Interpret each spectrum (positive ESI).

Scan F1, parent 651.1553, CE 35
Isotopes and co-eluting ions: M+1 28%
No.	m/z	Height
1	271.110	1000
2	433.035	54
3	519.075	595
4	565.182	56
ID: Composition C29H31O17+; not identified further. A better scan would help confirm this. Observed at 3013 s.

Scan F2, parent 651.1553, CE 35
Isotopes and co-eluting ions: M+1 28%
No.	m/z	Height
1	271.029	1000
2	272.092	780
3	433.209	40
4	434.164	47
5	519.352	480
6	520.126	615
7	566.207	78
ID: Composition C29H31O17+; not identified further. A better scan would help confirm this. Observed at 3014 s.

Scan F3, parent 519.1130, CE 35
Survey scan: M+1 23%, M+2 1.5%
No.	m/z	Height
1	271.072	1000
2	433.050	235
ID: Composition C24H23O13+; not identified further. A better scan would help confirm this. Much of the strong signal is not assigned to this ion. Observed at 3016 s.

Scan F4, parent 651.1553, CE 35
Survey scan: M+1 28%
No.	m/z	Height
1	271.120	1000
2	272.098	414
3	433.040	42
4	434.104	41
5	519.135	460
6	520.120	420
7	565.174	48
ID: Composition C29H31O17+; not identified further. A better scan would help confirm this. Observed at 3015 s.

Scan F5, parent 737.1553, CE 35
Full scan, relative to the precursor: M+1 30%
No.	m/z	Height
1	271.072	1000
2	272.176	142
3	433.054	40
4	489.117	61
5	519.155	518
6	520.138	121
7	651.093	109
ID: Ranked ion formulas (unconfirmed): C26H34N4O19P+, score 0.09. Observed at 3004 s.

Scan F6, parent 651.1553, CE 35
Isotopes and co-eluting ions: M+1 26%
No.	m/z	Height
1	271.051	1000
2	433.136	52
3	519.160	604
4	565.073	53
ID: Ranked ion formulas (unconfirmed): C21H37N2O17P2+, score 0.46. Observed at 3012 s.

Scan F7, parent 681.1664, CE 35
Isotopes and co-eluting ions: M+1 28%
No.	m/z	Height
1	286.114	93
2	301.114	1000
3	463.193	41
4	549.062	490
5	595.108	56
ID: Ranked ion formulas (unconfirmed): C22H39N2O18P2+, score 0.40. Observed at 2996 s.

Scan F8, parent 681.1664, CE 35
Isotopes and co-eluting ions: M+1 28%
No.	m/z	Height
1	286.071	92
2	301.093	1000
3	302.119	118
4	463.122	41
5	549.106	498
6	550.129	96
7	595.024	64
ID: Ranked ion formulas (unconfirmed): C22H39N2O18P2+, score 0.28. Observed at 2997 s.

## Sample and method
Listed for the study as a whole: Petroselinum crispum, blank sample
Mass spectrometer: LTQ-FT (Thermo Fisher Scientific)
This injection: treatment: greenhouse grown, 34S labeled; cultivar: Paramount; tissue: shoot; organism: Petroselinum crispum
Project: LC-MS analysis of parsley
